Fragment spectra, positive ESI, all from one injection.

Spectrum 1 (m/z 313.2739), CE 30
INTENSE (over 30%): 57.0707 [C4H9+], 71.0864 [C5H11+], 83.0863 [C6H11+], 85.1021 [C6H13+], 91.0550 [C7H7+], 92.1055, 95.0863 [C7H11+], 313.2747 [C19H37O3+ precursor]
MODERATE (10 to 30%): 57.0343 [C3H5O+], 69.0707 [C5H9+], 97.1019 [C7H13+], 109.1019 [C8H13+], 121.1010 [C9H13+], 175.8041, 191.9770
Call: Probably MG 16:0, C19H38O4, as [M+H-H2O]+. It comes off at 151 s.

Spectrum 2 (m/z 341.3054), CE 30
INTENSE (over 30%): 57.0709 [C4H9+], 71.0864 [C5H11+], 85.1020 [C6H13+], 95.0862 [C7H11+], 341.3055 [C21H41O3+ precursor]
MODERATE (10 to 30%): 57.0345 [C3H5O+], 67.0552 [C5H7+], 69.0707 [C5H9+], 81.0707 [C6H9+], 83.0863 [C6H11+], 97.1017 [C7H13+], 109.1018 [C8H13+]
FAINT (up to 10%): 55.0552 [C4H7+], 89.0606, 92.1021, 111.1177 [C8H15+], 123.1174 [C9H15+], 127.0047, 137.1332 [C10H17+], 151.1481 [C11H19+], 285.2784
Call: Tentatively the lipid MG 18:0 (C21H42O4, [M+H-H2O]+). It comes off at 147 s.

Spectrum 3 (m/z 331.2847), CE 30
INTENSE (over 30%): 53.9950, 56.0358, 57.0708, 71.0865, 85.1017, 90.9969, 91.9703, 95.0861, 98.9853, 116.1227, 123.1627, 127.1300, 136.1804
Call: Ion formula C19H39O4+; adduct and structure open. Much of the strong signal is not assigned to this ion. It comes off at 150 s.

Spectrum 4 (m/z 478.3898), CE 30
INTENSE (over 30%): 88.1128 [C5H14N+]
FAINT (up to 10%): 59.0613, 92.1027, 209.1175 [C12H17O3+]
Call: Ion formula probably C29H52NO4+. It comes off at 146 s.

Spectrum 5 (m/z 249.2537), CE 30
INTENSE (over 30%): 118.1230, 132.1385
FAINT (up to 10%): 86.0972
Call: Small ions: 132.1385 C7H18NO+, 118.1230 C6H16NO+. It comes off at 143 s.

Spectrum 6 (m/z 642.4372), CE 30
INTENSE (over 30%): 91.0549 [C7H7+]
MODERATE (10 to 30%): 57.0707 [C4H9+], 69.0343 [C4H5O+], 71.0863 [C5H11+], 81.0704 [C6H9+], 83.0499 [C5H7O+], 83.0863 [C6H11+], 85.1019 [C6H13+], 95.0862 [C7H11+], 97.1017 [C7H13+], 105.0339 [C7H5O+], 109.1015 [C8H13+], 111.0447 [C6H7O2+], 129.0548 [C6H9O3+], 267.2671, 413.3265
FAINT (up to 10%): 81.0343 [C5H5O+], 92.1026, 123.1175 [C9H15+], 138.9753, 315.9813, 531.2640
Call: Ion C38H60NO7+, likely [M+NH4]+ of C38H56O7; structure open. It comes off at 151 s.

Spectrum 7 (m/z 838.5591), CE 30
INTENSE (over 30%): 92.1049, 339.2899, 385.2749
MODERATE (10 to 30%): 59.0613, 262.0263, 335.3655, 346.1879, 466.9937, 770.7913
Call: Ion formula probably C46H81NO10P+. It comes off at 145 s.

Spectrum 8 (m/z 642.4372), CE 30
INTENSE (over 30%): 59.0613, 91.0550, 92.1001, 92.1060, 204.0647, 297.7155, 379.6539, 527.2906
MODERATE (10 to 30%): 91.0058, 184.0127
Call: Ion formula C38H60NO7+; adduct and structure open. A better scan would help confirm this. Much of the strong signal is not assigned to this ion. It comes off at 142 s.

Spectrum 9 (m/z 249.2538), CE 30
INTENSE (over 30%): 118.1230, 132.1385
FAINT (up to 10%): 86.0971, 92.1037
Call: Small ions: 132.1385 C7H18NO+, 118.1230 C6H16NO+. It comes off at 152 s.

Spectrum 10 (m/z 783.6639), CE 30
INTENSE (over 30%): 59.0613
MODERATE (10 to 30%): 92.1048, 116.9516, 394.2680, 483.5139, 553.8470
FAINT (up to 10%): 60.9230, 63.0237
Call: Small ions: 63.0237 C5H3+, 59.0613 C2H7N2+. It comes off at 147 s.

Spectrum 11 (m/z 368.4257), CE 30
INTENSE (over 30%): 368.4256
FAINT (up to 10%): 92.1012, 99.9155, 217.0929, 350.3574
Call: Ion formula probably C25H54N+. It comes off at 150 s.

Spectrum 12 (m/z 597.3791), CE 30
INTENSE (over 30%): 91.0548 [C7H7+]
MODERATE (10 to 30%): 59.0613
FAINT (up to 10%): 66.0690, 81.0341 [C5H5O+], 83.0990, 92.1056, 105.0340 [C7H5O+], 197.8133, 238.9492, 326.0447, 384.0409, 459.1457, 539.3234
Call: Ion formula probably C36H53O7+. Another ion of the same compound would help confirm this. It comes off at 151 s.

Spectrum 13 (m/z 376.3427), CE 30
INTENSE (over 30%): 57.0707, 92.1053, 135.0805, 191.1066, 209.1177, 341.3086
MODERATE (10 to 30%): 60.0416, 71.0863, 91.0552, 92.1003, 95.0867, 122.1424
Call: Ion formula C21H46NO4+; adduct and structure open. The spectrum may be mixed. It comes off at 149 s.

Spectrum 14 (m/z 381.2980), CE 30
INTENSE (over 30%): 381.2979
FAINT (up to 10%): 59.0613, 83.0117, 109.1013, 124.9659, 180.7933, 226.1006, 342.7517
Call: Ion formula C21H42NaO4+; adduct and structure open. Another ion of the same compound would help confirm this. It comes off at 149 s.

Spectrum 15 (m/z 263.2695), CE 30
INTENSE (over 30%): 132.1385 [C7H18NO+]
FAINT (up to 10%): 86.0969, 146.1541 [C8H20NO+]
Call: Ion formula probably C14H35N2O2+. A better scan would help confirm this. It comes off at 143 s.

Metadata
Organism or sample type: Homo sapiens
MS platform: Thermo Q Exactive Orbitrap
Run details: method: positive ion mode, C18 reversed phase; extract: methanol; material: melanoma cells; strain: A375; chromatography: Reversed phase; Phenomenex Kinetex C18 (30 x 2.1mm,1.7 um)
Study: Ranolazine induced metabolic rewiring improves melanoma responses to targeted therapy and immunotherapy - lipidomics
